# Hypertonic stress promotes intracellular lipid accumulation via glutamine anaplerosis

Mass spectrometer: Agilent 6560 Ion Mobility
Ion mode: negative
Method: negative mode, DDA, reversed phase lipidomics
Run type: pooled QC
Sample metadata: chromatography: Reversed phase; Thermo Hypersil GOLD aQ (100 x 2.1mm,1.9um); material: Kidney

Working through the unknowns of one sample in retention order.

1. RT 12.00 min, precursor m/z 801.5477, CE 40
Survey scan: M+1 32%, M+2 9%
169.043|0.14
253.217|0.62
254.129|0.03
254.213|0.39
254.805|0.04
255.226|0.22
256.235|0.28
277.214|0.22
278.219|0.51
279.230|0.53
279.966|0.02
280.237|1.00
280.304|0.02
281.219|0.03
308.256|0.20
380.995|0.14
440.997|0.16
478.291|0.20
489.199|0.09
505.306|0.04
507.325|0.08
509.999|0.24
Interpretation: Composition C43H79NO10P-; not identified further. The selected precursor is its M+1 isotope peak.

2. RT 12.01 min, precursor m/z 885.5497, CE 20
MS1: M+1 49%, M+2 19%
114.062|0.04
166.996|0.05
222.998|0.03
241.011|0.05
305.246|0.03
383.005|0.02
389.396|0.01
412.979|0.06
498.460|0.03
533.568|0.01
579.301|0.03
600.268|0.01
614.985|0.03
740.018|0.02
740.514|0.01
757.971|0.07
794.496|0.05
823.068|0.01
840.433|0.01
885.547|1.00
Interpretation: Composition C47H82O13P-; not identified further. A better scan would help confirm this.

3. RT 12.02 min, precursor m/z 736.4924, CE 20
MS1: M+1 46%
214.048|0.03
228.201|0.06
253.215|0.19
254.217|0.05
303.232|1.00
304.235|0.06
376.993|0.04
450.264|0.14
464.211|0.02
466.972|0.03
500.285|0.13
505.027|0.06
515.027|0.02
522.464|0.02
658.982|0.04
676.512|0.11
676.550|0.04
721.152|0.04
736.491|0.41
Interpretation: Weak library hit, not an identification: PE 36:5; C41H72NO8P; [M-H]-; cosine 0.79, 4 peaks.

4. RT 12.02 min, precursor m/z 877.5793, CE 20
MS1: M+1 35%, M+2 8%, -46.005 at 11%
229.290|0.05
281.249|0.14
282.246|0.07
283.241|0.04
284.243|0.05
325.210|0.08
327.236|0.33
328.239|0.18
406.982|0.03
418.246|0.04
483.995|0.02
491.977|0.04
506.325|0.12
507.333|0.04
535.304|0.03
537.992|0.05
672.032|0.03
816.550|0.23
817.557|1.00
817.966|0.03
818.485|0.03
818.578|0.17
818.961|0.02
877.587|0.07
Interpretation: Ion formula probably C49H83NO10P-. The selected precursor is its M+1 isotope peak.

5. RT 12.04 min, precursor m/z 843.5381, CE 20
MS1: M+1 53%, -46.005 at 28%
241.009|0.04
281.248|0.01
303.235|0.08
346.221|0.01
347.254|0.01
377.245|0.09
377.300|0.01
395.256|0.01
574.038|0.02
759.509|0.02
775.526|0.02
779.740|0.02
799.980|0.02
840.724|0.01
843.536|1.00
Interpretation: Composition C45H80O12P-; not identified further. A better scan would help confirm this.

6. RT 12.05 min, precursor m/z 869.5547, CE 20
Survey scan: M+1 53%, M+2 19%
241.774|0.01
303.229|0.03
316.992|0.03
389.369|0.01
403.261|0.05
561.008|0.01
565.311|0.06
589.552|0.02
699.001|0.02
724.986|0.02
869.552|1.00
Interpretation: Composition C47H82O12P-; not identified further.

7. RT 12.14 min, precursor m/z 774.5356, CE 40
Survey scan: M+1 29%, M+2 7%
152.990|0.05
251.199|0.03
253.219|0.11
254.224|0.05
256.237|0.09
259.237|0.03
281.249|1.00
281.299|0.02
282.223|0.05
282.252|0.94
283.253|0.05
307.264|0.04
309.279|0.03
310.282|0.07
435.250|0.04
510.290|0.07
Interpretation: Composition C42H78O10P-; not identified further. The selected precursor is its M+1 isotope peak.

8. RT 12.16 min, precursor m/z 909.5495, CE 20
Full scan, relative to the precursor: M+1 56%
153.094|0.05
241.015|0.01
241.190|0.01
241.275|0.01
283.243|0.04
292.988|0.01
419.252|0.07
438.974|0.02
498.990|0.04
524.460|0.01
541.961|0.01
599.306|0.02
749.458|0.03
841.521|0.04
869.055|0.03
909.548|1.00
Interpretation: Ion formula probably C49H82O13P-.

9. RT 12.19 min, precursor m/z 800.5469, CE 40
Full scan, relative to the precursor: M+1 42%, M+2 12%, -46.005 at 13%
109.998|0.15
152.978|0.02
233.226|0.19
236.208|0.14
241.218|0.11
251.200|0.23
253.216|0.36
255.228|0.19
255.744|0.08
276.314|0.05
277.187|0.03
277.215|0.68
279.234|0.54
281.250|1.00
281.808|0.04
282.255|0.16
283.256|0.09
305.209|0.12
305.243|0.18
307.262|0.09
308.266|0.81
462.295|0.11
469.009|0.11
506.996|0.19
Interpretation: Ion formula probably C43H79NO10P-.

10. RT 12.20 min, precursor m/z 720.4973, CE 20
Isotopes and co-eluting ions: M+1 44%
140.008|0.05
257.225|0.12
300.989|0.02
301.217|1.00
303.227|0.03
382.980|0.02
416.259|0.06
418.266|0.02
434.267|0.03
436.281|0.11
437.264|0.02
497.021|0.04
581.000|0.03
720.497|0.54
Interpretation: Tentatively the lipid PE O-36:6 (C41H72NO7P, [M-H]-). Estimated probability 0.50.
Assigned peaks: 301.217 = C20H29O2- | 436.281 = C21H43NO6P- | 720.497 = C41H71NO7P- (precursor)

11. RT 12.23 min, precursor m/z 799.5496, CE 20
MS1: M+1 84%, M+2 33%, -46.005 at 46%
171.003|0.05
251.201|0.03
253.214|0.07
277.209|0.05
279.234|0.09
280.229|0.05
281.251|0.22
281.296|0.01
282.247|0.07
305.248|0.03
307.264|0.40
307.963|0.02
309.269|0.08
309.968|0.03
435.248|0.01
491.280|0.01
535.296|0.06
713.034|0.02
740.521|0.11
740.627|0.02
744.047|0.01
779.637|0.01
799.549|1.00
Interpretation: Composition C44H80O10P-; not identified further. A better scan would help confirm this.

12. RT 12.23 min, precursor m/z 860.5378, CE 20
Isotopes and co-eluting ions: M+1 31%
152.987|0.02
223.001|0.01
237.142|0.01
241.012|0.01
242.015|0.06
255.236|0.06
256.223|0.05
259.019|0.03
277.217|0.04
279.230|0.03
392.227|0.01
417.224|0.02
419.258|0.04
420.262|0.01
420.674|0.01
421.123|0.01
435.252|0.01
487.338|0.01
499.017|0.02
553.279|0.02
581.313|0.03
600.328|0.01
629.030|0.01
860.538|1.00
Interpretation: Composition C45H80O13P-; not identified further. The selected precursor is its M+1 isotope peak.

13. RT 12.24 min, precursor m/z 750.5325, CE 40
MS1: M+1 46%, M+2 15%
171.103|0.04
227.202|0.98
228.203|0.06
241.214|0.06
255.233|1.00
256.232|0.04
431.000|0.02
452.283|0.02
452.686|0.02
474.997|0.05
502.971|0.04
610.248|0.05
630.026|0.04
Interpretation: Likely formula C38H76NO8P ([M+HCOO]-, ion C39H77NO10P-). Class: Glycerophospholipids. A better scan would help confirm this. Estimated probability 0.87.
Assigned peaks: 255.233 = C16H31O2-

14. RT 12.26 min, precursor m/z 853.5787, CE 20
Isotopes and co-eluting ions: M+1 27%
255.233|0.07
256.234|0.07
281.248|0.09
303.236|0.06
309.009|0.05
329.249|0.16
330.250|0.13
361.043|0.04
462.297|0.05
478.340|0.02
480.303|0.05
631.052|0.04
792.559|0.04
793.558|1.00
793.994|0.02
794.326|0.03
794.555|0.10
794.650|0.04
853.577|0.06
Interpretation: Tentatively the lipid PC 38:5 (C46H82NO8P, [M+HCOO]-). The selected precursor is its M+1 isotope peak. Estimated probability 0.57.

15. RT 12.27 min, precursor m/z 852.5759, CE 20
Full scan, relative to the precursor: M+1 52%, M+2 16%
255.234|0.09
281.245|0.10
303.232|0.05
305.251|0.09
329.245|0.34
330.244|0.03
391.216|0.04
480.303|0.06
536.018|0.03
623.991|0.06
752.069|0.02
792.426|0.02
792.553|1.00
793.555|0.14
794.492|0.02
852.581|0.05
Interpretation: Tentatively the lipid PC 38:5 (C46H82NO8P, [M+HCOO]-). A better scan would help confirm this. Estimated probability 0.57.
Assigned peaks: 303.232 = C20H31O2- | 792.553 = C45H79NO8P- loss of C2H4O2 | 852.581 = C47H83NO10P- (precursor)
